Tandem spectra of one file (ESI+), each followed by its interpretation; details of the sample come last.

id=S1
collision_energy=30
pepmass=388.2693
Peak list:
88.1116,1000 = C5H14N+;
129.0549,238 = C6H9O3+;
59.0602,236;
284.3254,190;
154.8773,172;
114.9278,166
Result: Composition C20H38NO6+; not identified further. A better scan would help confirm this. (p = 0.91) The spectrum may be mixed. Observed at 5.4 min.

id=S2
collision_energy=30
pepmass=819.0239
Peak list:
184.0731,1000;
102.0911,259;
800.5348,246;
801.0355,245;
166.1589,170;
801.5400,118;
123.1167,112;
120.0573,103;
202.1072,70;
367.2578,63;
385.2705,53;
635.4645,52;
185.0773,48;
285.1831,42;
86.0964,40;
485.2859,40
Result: Small ions: 166.1589 C11H20N+, 123.1167 C9H15+, 102.0911 C5H12NO+. No confident formula. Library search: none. The spectrum may be mixed. Observed at 5.4 min.

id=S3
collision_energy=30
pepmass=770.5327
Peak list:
184.0733,1000 = C5H15NO4P+;
86.0962,57 = C5H12N+
Result: A weak lead: PC 34:4;O, C42H76NO9P, [M+H]+. (p = 0.67). Observed at 5.4 min.

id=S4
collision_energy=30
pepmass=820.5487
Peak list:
184.0734,1000 = C5H15NO4P+;
86.0963,41 = C5H12N+
Result: Probably PC 38:7;O, C46H78NO9P, as [M+H]+. (p = 0.89). Observed at 5.4 min.

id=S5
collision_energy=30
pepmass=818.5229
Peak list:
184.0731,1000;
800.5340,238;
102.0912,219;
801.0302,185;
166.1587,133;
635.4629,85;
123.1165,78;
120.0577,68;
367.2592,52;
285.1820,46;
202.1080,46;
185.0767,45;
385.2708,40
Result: Small ions: 166.1587 C11H20N+, 123.1165 C9H15+, 102.0912 C5H12NO+. No confident formula. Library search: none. The spectrum may be mixed. Observed at 5.4 min.

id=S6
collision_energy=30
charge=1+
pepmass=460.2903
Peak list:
119.0855,1000 = C9H11+;
123.1170,831 = C9H15+;
88.1118,790;
59.0606,626;
135.0811,569 = C9H11O+;
202.1074,521 = C9H16NO4+;
102.1275,512;
279.2299,460;
74.0962,460;
85.1041,407
Result: Tentative composition C23H42NO8+. This spectrum alone may not be enough to confirm it. (p = 0.75) The spectrum may be mixed. Observed at 5.4 min.

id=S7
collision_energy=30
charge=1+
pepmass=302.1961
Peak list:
51.0605,1000;
139.0756,990 = C8H11O2+;
97.0646,893 = C6H9O+
Result: Tentative composition C15H28NO5+. (p = 0.64). Observed at 5.4 min.

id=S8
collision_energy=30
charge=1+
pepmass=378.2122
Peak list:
99.0440,1000 = C5H7O2+;
97.0647,726 = C6H9O+;
57.0333,697 = C3H5O+;
71.0490,566 = C4H7O+;
180.1718,522;
115.0758,497 = C6H11O2+;
113.0590,471 = C6H9O2+;
73.0641,460 = C4H9O+;
222.1654,433
Result: Ion C17H32NO8+, likely [M+NH4]+ of C17H28O8; structure open. A better scan would help confirm this. (p = 0.86). Observed at 5.4 min.
Candidates for C17H28O8 [M+NH4]+, with the chance of each: 0.34 C(OCC(COCC1CO1)(COCC1CO1)COCC1CO1)C1CO1; 0.05 CCC(=O)OCC(COC(=O)CC)(COC(=O)CC)COC(=O)CC; 0.61 other

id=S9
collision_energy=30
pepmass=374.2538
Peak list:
88.1122,1000 = C5H14N+;
102.1275,433 = C6H16N+;
262.8626,431;
63.0749,395;
51.0730,324
Result: Tentative composition C19H36NO6+. A better scan would help confirm this. (p = 0.87) The spectrum may be mixed. Observed at 5.4 min.

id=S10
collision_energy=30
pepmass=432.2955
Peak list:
159.0650,1000 = C7H11O4+;
88.1116,750 = C5H14N+;
355.2853,691;
119.0857,296 = C9H11+;
320.0934,162;
73.9226,146
Result: Tentative composition C22H42NO7+. A better scan would help confirm this. (p = 0.71) The spectrum may be mixed. Observed at 5.4 min.

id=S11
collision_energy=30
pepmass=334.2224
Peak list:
97.0646,1000 = C6H9O+;
101.0595,598 = C5H9O2+;
113.0595,502 = C6H9O2+;
115.0756,403 = C6H11O2+;
131.0702,307 = C6H11O3+;
57.0163,256;
109.1010,240 = C8H13+
Result: Ion C16H32NO6+, likely [M+NH4]+ of C16H28O6; structure open. (p = 0.73) The spectrum may be mixed. Observed at 5.4 min.

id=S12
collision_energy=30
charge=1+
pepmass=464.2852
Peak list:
74.0964,1000 = C4H12N+;
88.1117,195 = C5H14N+;
117.9902,177;
179.2208,164;
295.2253,163 = C18H31O3+;
118.8970,157;
341.8577,144;
102.1388,143
Result: Tentative composition C22H42NO9+. Another ion of the same compound would help confirm this. (p = 0.76). Observed at 5.4 min.

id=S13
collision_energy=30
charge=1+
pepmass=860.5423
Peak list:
184.0732,1000 = C5H15NO4P+;
631.4362,63;
677.4738,59 = C36H70O9P+
Result: Tentative composition C48H79NO10P+. A better scan would help confirm this. (p = 0.71). Observed at 5.4 min.

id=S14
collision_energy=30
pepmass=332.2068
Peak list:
88.1121,1000 = C5H14N+;
148.9311,771;
169.0874,721 = C12H11N+•;
61.0701,670
Result: Composition C16H30NO6+; not identified further. A better scan would help confirm this. (p = 0.90). Observed at 5.4 min.

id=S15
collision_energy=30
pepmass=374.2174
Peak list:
88.1120,1000 = C5H14N+;
123.0808,653 = C8H11O+;
109.8577,423;
270.8040,404
Result: Tentative composition C18H32NO7+. A better scan would help confirm this. (p = 0.69) The spectrum may be mixed. Observed at 5.4 min.

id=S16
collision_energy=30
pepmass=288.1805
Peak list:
106.0858,1000 = C4H12NO2+;
88.0755,425 = C4H10NO+;
137.0968,166;
193.8851,159
Result: Tentative composition C14H26NO5+. (p = 0.79) The spectrum may be mixed. Observed at 5.3 min.
Candidates for C14H25NO5 [M+H]+, with the chance of each: 0.07 CC(CO)(CO)NC(=O)CC1(C(=O)O)CCCCCC1; 0.03 CC(CO)(CO)NC(=O)CC1(CC(=O)O)CCCCC1; 0.90 other

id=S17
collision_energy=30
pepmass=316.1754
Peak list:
102.0912,1000 = C5H12NO+;
88.1123,720 = C5H14N+;
111.0435,662 = C6H7O2+
Result: Tentative composition C15H26NO6+. (p = 0.69) The spectrum may be mixed. Observed at 5.4 min.

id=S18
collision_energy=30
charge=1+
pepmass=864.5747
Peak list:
184.0731,1000 = C5H15NO4P+
Result: Tentatively CCCCCC=CCC(O)C=CC=CCC=CCCCC(=O)OC(COC(=O)CCCCCCCCCCc1oc(CCC)c(C)c1C)COP(=O)([O-])OCC[N+](C)(C)C or a related isomer (C48H82NO10P, [M+H]+). (p = 0.51). Observed at 5.4 min.

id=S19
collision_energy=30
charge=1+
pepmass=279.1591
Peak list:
149.0230,1000 = C8H5O3+;
61.9017,40
Result: Composition C16H23O4+; not identified further. Likely class: Benzene and substituted derivatives. A better scan would help confirm this. (p = 0.98). Observed at 5.4 min.
Candidates for C16H22O4 [M+H]+, with the chance of each: 0.23 Dibutyl phthalate, CCCCOC(=O)c1ccccc1C(=O)OCCCC; 0.06 Diisobutyl phthalate, CC(C)COC(=O)c1ccccc1C(=O)OCC(C)C; 0.04 Octyl hydrogen phthalate, CCCCCCCCOC(=O)c1ccccc1C(=O)O; 0.67 other

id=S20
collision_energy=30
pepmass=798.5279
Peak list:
184.0732,1000 = C5H15NO4P+
Result: Tentative composition C43H77NO10P+. Likely class: Glycerophospholipids. (p = 0.89) The spectrum may be mixed. Observed at 5.4 min.

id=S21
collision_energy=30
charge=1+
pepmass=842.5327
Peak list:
184.0731,1000 = C5H15NO4P+;
659.4641,130;
185.0768,44;
783.4622,42
Result: Tentative composition C48H77NO9P+. Another ion of the same compound would help confirm this. (p = 0.58). Observed at 5.4 min.

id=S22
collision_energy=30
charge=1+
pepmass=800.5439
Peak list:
184.0731,1000 = C5H15NO4P+;
185.0766,68
Result: Ion C43H79NO10P+, likely [M+H]+ of C43H78NO10P; structure open. Likely class: Glycerophospholipids. (p = 0.78). Observed at 5.4 min.

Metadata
Sample origin: Caenorhabditis elegans
MS platform: Thermo Orbitrap ID-X Tribrid
Method: positive mode lipidomics, C18
Material: whole worms (day 1 adults)
Genotype: wild type
Medium: NGM plates with OP50, 51 mM NaCl
Time: day 1 adult
This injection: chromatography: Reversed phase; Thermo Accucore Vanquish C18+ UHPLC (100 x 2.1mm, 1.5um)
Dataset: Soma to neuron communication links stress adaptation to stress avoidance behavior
